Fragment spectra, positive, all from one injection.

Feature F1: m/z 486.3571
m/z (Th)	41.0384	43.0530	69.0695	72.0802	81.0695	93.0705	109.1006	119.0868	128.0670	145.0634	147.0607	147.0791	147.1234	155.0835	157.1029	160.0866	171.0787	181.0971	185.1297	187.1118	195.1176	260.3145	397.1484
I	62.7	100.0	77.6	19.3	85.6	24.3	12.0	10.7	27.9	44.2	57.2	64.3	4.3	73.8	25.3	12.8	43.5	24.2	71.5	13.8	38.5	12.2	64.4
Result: Tentative composition C30H48NO4+. A better scan would help confirm this. (p = 0.78). Eluted at 11.4 min.
Ranked candidates for C30H44O4 [M+NH4]+: Ganoderic acid dm, CC(=CCCC(C)C1CCC2(C)C3=C(CCC12C)C1(C)CCC(=O)C(C)(C)C1CC3=O)C(=O)O 10% | C=C1C(C(C)CCC=C(C)C(=O)O)CCC2(C)C1CC13OC21CCC1C(C)(C)C(=O)CCC13C 4% | Tyromycic acid d, CC(=CCCC(C)C1CCC2(C)C3=CCC4C(C)(C)C(=O)CCC4(C)C3=CC(O)C12C)C(=O)O 3% | something else 83%

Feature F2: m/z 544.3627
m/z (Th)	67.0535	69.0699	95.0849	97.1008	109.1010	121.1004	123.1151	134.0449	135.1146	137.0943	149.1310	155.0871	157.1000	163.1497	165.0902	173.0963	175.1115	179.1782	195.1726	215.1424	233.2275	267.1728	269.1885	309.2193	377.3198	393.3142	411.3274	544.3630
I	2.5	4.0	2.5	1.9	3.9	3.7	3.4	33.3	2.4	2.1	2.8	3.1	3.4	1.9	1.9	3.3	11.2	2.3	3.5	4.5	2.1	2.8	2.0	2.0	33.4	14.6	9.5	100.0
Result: Tentative composition C32H50NO6+. (p = 0.59). Eluted at 11.3 min.

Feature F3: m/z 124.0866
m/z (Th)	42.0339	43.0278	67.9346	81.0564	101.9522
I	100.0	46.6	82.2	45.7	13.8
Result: Ion C6H10N3+, likely [M+H]+ of C6H9N3; structure open. (p = 0.89). Eluted at 11.2 min.
Ranked candidates for C6H9N3 [M+H]+: 2,4,6-trimethyl-1,3,5-triazine, Cc1nc(C)nc(C)n1 16% | 2-amino-4,6-dimethylpyrimidine, Cc1cc(C)nc(N)n1 5% | Cyanomethine, Cc1cc(N)nc(C)n1 4% | something else 75%

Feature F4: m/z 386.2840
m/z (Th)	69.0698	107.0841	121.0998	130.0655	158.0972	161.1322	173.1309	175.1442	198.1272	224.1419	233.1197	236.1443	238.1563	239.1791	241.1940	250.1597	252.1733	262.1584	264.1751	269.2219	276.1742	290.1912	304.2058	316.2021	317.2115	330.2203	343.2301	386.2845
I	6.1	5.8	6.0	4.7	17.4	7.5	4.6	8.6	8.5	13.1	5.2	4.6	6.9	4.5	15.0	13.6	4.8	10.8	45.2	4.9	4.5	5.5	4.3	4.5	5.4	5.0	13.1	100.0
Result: Neutral losses: C4H8 to 330.2203. Main product ions: 264.1751 C19H22N+, 241.1940 C18H25+. Ion C28H36N+, likely [M+H]+ of C28H35N; structure open. (p = 0.76). Eluted at 11.2 min.

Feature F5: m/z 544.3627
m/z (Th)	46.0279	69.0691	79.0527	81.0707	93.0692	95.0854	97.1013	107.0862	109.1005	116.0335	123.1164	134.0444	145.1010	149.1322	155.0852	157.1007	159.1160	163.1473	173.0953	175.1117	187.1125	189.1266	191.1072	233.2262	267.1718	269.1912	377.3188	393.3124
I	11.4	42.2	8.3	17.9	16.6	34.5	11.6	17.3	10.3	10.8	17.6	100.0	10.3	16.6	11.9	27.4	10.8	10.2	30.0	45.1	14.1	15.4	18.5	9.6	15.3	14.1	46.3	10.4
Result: Assigned ions: 377.3188 C28H41+, 175.1117 C12H15O+, 173.0953 C12H13O+, 134.0444 C4H8NO4+, 95.0854 C7H11+, 69.0691 C5H9+. Ion C32H50NO6+, likely [M+H]+ of C32H49NO6; structure open. (p = 0.88). Eluted at 11.4 min.

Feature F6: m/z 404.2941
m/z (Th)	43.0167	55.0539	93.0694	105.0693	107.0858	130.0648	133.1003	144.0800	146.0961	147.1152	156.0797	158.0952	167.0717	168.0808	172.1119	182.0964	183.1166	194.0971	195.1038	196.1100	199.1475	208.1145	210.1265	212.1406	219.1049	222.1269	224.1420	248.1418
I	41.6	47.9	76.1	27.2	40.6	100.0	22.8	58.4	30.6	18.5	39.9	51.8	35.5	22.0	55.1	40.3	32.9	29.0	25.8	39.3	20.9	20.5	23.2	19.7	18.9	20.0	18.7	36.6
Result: Assigned ions: 144.0800 C10H10N+, 130.0648 C9H8N+, 93.0694 C7H9+. Ion C28H38NO+, likely [M+H]+ of C28H37NO; structure open. (p = 0.76). Eluted at 11.3 min.

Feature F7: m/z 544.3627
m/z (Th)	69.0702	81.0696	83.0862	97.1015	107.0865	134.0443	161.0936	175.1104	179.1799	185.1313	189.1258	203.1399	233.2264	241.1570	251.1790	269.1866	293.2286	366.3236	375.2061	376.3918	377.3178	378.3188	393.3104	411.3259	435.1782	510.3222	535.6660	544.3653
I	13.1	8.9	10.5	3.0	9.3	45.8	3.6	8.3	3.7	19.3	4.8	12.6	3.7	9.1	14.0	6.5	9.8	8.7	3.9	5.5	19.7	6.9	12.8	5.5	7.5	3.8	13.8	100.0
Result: Fragments: 377.3178 C28H41+, 251.1790 C19H23+, 185.1313 C14H17+, 134.0443 C4H8NO4+, 83.0862 C6H11+, 69.0702 C5H9+. Tentative composition C32H50NO6+. (p = 0.57). Eluted at 11.4 min.

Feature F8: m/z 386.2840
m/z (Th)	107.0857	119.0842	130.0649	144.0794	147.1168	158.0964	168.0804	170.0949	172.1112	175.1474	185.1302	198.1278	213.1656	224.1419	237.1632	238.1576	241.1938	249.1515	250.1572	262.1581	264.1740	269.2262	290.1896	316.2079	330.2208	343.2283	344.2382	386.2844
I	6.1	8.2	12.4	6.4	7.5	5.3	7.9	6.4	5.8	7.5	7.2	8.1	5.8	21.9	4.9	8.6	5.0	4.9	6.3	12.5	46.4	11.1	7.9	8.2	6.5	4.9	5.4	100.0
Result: Neutral losses: C3H6 to 344.2382, C4H8 to 330.2208. Assigned ions: 264.1740 C19H22N+, 224.1419 C16H18N+. Ion C28H36N+, likely [M+H]+ of C28H35N; structure open. (p = 0.76). Eluted at 11.2 min.

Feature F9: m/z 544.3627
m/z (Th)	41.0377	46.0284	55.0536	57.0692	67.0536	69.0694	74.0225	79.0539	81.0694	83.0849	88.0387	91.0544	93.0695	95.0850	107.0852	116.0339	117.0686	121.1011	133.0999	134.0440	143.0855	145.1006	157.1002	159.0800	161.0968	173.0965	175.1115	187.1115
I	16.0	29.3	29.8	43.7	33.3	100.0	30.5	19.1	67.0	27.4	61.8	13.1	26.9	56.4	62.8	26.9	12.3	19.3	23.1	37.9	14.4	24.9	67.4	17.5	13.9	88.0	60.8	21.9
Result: Fragment formulas: 173.0965 C12H13O+, 157.1002 C12H13+, 107.0852 C8H11+, 88.0387 C3H6NO2+, 81.0694 C6H9+, 69.0694 C5H9+. Ion C32H50NO6+, likely [M+H]+ of C32H49NO6; structure open. (p = 0.88). Eluted at 11.3 min.

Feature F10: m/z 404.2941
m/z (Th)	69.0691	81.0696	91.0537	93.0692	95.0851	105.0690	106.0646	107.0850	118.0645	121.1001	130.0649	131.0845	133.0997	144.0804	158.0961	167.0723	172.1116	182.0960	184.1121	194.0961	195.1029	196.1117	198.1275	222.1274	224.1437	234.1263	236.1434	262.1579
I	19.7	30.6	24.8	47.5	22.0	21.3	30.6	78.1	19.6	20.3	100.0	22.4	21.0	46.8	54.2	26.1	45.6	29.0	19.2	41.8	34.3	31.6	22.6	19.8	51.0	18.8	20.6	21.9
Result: Fragments: 224.1437 C16H18N+, 158.0961 C11H12N+, 144.0804 C10H10N+, 130.0649 C9H8N+, 107.0850 C8H11+, 93.0692 C7H9+. Ion C28H38NO+, likely [M+H]+ of C28H37NO; structure open. (p = 0.80). Eluted at 11.2 min.

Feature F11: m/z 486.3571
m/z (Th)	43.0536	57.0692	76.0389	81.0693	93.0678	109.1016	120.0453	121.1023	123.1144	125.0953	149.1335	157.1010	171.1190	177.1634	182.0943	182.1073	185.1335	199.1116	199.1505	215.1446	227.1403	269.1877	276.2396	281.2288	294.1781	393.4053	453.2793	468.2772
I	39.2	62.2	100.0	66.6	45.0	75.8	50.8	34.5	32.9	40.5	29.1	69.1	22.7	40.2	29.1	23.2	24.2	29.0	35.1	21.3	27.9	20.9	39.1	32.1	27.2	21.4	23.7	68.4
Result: Fragment formulas: 109.1016 C8H13+, 76.0389 C2H6NO2+. Tentative composition C30H48NO4+. Eluted at 11.4 min.

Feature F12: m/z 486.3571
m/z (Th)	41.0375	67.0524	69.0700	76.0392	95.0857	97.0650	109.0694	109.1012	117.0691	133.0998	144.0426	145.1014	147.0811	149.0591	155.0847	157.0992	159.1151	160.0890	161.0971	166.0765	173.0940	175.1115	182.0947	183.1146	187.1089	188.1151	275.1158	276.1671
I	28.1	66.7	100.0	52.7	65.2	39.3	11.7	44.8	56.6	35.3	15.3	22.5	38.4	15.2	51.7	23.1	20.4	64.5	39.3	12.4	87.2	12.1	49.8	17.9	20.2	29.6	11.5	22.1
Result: Assigned ions: 182.0947 C13H12N+, 155.0847 C12H11+, 117.0691 C9H9+, 95.0857 C7H11+, 76.0392 C2H6NO2+, 69.0700 C5H9+. Tentative composition C30H48NO4+. (p = 0.61). Eluted at 11.4 min.

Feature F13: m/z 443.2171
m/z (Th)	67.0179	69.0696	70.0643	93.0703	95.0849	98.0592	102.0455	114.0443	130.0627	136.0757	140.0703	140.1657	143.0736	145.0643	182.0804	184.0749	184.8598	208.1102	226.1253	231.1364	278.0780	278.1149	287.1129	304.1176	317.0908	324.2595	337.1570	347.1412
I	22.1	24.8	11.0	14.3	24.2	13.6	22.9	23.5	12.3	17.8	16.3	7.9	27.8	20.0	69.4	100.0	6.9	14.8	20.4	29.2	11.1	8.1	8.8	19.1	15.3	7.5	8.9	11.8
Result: Fragments with one fitting formula: 136.0757 C8H10NO+, 95.0849 C7H11+, 93.0703 C7H9+, 70.0643 C4H8N+, 69.0696 C5H9+. Possible markers: 136.0757 (tyrosine immonium). No confident formula. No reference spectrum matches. Eluted at 11.2 min.

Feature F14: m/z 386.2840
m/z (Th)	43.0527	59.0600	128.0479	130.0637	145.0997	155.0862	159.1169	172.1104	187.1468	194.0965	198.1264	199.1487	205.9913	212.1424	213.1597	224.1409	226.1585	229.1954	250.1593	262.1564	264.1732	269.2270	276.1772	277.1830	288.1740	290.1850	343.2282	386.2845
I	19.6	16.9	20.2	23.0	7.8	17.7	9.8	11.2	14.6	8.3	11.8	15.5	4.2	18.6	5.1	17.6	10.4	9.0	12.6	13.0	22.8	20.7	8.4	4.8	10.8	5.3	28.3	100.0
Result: Tentative composition C28H36N+. This ion alone may not settle the call. (p = 0.86). Eluted at 11.3 min.

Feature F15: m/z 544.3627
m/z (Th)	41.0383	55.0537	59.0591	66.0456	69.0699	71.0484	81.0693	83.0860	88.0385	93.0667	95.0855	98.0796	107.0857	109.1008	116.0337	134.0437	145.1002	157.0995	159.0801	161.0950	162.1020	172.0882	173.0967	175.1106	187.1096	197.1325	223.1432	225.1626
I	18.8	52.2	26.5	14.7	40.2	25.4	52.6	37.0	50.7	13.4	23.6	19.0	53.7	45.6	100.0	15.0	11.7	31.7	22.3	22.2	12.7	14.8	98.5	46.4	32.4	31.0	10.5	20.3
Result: Tentative composition C32H50NO6+. A better scan would help confirm this. (p = 0.79). Eluted at 11.4 min.

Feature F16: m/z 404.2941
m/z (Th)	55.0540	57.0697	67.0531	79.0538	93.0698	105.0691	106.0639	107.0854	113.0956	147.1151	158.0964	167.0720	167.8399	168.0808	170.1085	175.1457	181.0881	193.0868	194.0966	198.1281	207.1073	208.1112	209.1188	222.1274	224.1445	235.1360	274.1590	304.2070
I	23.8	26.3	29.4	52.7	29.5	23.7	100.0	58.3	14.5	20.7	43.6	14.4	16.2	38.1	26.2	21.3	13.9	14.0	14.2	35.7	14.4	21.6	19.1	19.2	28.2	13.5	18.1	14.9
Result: Ion C28H38NO+, likely [M+H]+ of C28H37NO; structure open. A better scan would help confirm this. (p = 0.90). Eluted at 11.3 min.
Ranked candidates for C28H37NO [M+H]+: CC1=CCC(O)C23CC=C(C(C)C)C(c4c[nH]c5ccccc45)C2C(C)CCC13C 26% | Dihydrotubingensin B, CC(C)C12CCC3(C)C(C)CCC(O)C3(CC1)C1=C2Cc2[nH]c3ccccc3c2C1 4% | something else 70%

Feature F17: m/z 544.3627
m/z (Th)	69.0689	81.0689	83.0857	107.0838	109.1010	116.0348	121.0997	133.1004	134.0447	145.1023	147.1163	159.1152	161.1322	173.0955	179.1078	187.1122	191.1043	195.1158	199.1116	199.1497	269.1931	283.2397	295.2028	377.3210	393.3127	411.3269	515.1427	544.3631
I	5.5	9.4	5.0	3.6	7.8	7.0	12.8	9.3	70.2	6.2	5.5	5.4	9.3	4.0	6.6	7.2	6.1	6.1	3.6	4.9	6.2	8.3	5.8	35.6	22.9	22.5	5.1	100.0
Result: Tentative composition C32H50NO6+. (p = 0.59). Eluted at 11.4 min.

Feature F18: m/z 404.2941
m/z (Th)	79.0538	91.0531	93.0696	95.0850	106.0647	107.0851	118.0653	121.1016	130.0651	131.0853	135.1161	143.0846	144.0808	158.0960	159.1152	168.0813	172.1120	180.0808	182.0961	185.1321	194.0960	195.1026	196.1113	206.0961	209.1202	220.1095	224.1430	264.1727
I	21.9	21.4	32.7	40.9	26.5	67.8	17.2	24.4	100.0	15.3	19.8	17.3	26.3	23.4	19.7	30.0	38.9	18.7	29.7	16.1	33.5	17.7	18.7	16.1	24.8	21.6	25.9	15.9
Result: Assigned ions: 130.0651 C9H8N+, 107.0851 C8H11+, 95.0850 C7H11+. Ion C28H38NO+, likely [M+H]+ of C28H37NO; structure open. (p = 0.79). Eluted at 11.2 min.

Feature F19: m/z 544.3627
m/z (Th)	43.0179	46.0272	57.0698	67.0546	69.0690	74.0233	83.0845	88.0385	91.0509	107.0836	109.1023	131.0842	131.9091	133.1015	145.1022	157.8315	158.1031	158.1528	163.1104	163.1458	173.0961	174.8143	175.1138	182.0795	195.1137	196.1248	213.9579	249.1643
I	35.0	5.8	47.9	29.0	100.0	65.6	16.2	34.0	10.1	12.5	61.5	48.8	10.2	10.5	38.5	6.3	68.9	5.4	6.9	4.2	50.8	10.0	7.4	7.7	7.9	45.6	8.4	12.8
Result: Tentative composition C32H50NO6+. A better scan would help confirm this. (p = 0.82). Eluted at 11.4 min.

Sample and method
Organism or sample type: Aspergillus section Flavi
Acquired on: Agilent Quadrupole Time-of-Flight LC/MS
Time: 7 days
Extract: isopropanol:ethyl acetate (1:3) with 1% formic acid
Material: agar culture plugs
Medium: Czapek yeast agar (CYA)
Data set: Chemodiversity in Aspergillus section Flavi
